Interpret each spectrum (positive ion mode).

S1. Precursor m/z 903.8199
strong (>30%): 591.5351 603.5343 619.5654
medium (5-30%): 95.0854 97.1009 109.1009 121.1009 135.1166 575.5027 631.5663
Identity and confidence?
Tentative composition C57H108NO6+. Elutes at 21.4 min. Energy setting: 30.

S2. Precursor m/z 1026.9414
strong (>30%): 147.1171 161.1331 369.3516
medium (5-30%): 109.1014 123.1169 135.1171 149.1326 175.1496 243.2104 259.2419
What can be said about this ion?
Fragments with one fitting formula: 149.1326 C11H17+, 135.1171 C10H15+, 123.1169 C9H15+, 109.1014 C8H13+. No confident formula. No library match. Elutes at 21.4 min. Energy setting: 30.

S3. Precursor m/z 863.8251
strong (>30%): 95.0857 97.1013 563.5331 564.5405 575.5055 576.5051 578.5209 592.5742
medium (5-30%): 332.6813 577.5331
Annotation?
Tentative composition C55H108NO5+. The selected precursor is its M+1 isotope peak. Elutes at 21.4 min. Energy setting: 30.

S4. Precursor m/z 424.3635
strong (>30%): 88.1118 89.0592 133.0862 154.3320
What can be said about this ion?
Tentative composition C22H50NO6+. Class: Organooxygen compounds. A better scan would help confirm this. Elutes at 21.4 min. Energy setting: 30.

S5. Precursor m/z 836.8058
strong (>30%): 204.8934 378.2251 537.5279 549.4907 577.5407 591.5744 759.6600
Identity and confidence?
Tentative composition C53H106NO5+. Elutes at 21.4 min. Energy setting: 30.

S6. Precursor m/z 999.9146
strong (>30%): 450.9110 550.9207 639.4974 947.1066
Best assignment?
Tentative composition C64H120NO6+. The selected precursor is its M+1 isotope peak. Elutes at 21.4 min. Energy setting: 30.

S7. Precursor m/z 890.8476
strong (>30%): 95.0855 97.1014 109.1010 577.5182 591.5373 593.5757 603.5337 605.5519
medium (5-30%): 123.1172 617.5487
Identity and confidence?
Fragments with one fitting formula: 109.1010 C8H13+, 97.1014 C7H13+, 95.0855 C7H11+. No confident formula. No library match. The spectrum may be mixed. Elutes at 21.5 min. Energy setting: 30.

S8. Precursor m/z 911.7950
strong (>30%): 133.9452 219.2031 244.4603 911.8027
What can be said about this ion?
Tentative composition C57H106NaO6+. The selected precursor is its M+2 isotope peak. Elutes at 21.5 min. Energy setting: 30.

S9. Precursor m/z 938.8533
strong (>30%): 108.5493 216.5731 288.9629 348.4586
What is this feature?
Tentative composition C61H112NO5+. Another ion of the same compound would help confirm this. Some main peaks are unassigned, so the spectrum may be mixed. Elutes at 21.5 min. Energy setting: 30.

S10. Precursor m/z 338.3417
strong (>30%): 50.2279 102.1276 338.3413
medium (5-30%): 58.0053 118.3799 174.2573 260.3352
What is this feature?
Composition C22H44NO+; not identified further. A better scan would help confirm this. Elutes at 21.5 min. Energy setting: 30.

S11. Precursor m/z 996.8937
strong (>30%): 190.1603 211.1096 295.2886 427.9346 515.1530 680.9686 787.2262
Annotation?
Tentative composition C64H118NO6+. A better scan would help confirm this. Elutes at 21.5 min. Energy setting: 30.

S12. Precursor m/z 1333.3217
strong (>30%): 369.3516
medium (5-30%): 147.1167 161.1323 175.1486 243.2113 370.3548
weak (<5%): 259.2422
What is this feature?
Fragments with one fitting formula: 161.1323 C12H17+, 147.1167 C11H15+. No confident formula. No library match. Elutes at 21.5 min. Energy setting: 30.

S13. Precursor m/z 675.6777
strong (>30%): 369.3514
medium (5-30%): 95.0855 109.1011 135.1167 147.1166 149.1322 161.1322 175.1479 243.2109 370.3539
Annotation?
Fragments with one fitting formula: 161.1322 C12H17+, 149.1322 C11H17+, 147.1166 C11H15+, 135.1167 C10H15+, 109.1011 C8H13+, 95.0855 C7H11+. Formula candidates: C44H87N2O2+ 0.20. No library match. Elutes at 21.5 min. Energy setting: 30.

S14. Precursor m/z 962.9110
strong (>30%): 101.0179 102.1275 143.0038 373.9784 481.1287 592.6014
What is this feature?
Tentative composition C61H120NO6+. Elutes at 21.5 min. Energy setting: 30.

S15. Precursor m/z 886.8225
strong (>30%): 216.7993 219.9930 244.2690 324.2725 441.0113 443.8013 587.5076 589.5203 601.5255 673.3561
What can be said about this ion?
Composition C57H108NO5+; not identified further. Another ion of the same compound would help confirm this. Some main peaks are unassigned, so the spectrum may be mixed. Elutes at 21.5 min. Energy setting: 30.

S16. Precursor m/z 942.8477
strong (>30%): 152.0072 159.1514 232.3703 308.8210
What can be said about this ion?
Tentative composition C60H112NO6+. A better scan would help confirm this. Some main peaks are unassigned, so the spectrum may be mixed. Elutes at 21.5 min. Energy setting: 30.

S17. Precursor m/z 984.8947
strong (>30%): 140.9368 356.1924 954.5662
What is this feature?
Tentative composition C63H118NO6+. Some main peaks are unassigned, so the spectrum may be mixed. Elutes at 21.5 min. Energy setting: 30.

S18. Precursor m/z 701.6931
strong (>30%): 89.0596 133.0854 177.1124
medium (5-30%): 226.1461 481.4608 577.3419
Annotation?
Fragments with one fitting formula: 133.0854 C6H13O3+, 89.0596 C4H9O2+. No confident formula. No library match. Elutes at 21.5 min. Energy setting: 30.

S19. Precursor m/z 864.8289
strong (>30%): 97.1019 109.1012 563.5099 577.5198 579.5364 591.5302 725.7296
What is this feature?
Tentative composition C55H108NO5+. Elutes at 21.5 min. Energy setting: 30.

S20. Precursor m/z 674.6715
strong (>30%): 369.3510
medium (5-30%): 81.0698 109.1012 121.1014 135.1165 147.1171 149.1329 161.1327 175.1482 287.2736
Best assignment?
Fragments with one fitting formula: 135.1165 C10H15+, 121.1014 C9H13+, 109.1012 C8H13+, 81.0698 C6H9+. No confident formula. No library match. Elutes at 21.5 min. Energy setting: 30.

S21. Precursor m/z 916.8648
strong (>30%): 603.5341 [C39H71O4+] 617.5501 [C40H73O4+] 631.5648 [C41H75O4+]
medium (5-30%): 97.1014 [C7H13+] 109.1014 [C8H13+] 111.1175 [C8H15+] 121.1015 [C9H13+] 123.1177 135.1171 [C10H15+] 604.5417
Identity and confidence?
Likely formula C59H110O5 ([M+NH4]+, ion C59H114NO5+). The spectrum may be mixed. Elutes at 21.5 min. Energy setting: 30.

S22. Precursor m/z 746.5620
strong (>30%): 89.0598 [C4H9O2+] 133.0861 [C6H13O3+]
medium (5-30%): 78.3668 92.1104 96.6832 223.7366
Annotation?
Likely formula C37H76O13 ([M+NH4]+, ion C37H80NO13+). Elutes at 21.5 min. Energy setting: 30.
Chance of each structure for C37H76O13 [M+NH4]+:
CCCCCCCCCCCCCOCCOCCOCCOCCOCCOCCOCCOCCOCCOCCOCCOCCO, p=18%
none of these, p=82%

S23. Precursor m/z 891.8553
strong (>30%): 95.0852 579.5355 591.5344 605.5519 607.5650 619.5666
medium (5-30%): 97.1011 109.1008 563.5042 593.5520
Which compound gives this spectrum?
Tentative composition C57H112NO5+. The spectrum may be mixed. Elutes at 21.5 min. Energy setting: 30.

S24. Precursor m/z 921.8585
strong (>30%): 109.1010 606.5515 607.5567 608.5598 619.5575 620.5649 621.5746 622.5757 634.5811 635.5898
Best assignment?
Composition C57H113N2O6+; not identified further. Another ion of the same compound would help confirm this. Elutes at 21.5 min. Energy setting: 30.

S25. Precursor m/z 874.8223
strong (>30%): 589.5187 [C38H69O4+]
medium (5-30%): 95.0854 [C7H11+] 97.1010 [C7H13+] 109.1009 [C8H13+] 121.1010 [C9H13+] 135.1167 [C10H15+] 265.2525 [C18H33O+] 268.2993 [C18H38N+] 590.5224
weak (<5%): 149.1322 [C11H17+]
Which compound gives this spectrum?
Tentative composition C56H108NO5+. Elutes at 21.5 min. Energy setting: 30.

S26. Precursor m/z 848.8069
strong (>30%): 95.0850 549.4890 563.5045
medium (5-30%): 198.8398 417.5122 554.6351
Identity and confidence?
Tentative composition C54H106NO5+. Elutes at 21.5 min. Energy setting: 30.

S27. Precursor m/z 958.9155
strong (>30%): 109.1008 [C8H13+] 601.5194 645.5825 [C42H77O4+] 659.5974 [C43H79O4+] 661.6129 [C43H81O4+]
medium (5-30%): 121.1013 [C9H13+] 123.1167 [C9H15+] 265.2531 [C18H33O+] 631.5673 660.6022
Which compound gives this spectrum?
Tentative composition C62H120NO5+. Another ion of the same compound would help confirm this. The spectrum may be mixed. Elutes at 21.5 min. Energy setting: 30.

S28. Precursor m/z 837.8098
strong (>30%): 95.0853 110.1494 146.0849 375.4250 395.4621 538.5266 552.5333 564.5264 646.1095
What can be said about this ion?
Composition C53H106NO5+; not identified further. The selected precursor is its M+1 isotope peak. Elutes at 21.5 min. Energy setting: 30.

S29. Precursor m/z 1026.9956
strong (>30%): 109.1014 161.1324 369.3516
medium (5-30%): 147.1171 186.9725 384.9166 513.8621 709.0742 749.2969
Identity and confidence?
Fragments with one fitting formula: 161.1324 C12H17+, 109.1014 C8H13+. No confident formula. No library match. Elutes at 21.5 min. Energy setting: 30.

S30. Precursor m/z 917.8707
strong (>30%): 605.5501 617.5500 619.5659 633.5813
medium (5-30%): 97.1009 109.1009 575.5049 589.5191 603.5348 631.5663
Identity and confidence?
Tentative composition C59H114NO5+. Elutes at 21.5 min. Energy setting: 30.

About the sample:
Organism: Caenorhabditis elegans
Instrument: Thermo Orbitrap ID-X Tribrid
Run details: genotype: osm-8(dr170) mutant; time: day 1 adult; method: positive mode lipidomics, C18; medium: NGM plates with OP50, 51 mM NaCl; material: whole worms (day 1 adults); chromatography: Reversed phase; Thermo Accucore Vanquish C18+ UHPLC (100 x 2.1mm, 1.5um)
Dataset: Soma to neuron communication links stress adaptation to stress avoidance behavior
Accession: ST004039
